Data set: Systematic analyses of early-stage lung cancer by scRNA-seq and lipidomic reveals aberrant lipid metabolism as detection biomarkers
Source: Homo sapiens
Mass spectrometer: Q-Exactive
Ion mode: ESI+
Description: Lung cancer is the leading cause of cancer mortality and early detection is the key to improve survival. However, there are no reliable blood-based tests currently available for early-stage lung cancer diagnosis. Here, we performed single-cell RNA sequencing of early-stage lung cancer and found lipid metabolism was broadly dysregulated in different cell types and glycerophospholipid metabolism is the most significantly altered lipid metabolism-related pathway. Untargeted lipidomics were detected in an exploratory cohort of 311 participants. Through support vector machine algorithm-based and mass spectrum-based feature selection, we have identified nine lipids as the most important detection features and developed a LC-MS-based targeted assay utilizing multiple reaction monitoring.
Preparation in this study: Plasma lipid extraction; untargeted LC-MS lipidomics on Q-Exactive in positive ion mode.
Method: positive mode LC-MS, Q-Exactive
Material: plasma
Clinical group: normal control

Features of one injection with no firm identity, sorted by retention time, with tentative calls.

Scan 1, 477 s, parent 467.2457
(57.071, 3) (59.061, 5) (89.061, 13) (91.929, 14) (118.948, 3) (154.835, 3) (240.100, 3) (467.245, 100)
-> Low-mass fragments fit 89.061 C4H9O2+, 59.061 C2H7N2+, 57.071 C4H9+. No formula scored well. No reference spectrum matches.

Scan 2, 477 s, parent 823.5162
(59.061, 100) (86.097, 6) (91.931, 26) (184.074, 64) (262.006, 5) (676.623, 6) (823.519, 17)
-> Low-mass fragments fit 86.097 C5H12N+, 59.061 C2H7N2+. No formula scored well. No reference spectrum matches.

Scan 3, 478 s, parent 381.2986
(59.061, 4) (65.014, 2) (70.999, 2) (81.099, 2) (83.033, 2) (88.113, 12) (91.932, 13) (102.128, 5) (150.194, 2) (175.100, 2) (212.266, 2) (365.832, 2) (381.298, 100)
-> Low-mass fragments fit 102.128 C6H16N+, 88.113 C5H14N+, 59.061 C2H7N2+. No formula scored well. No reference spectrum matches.
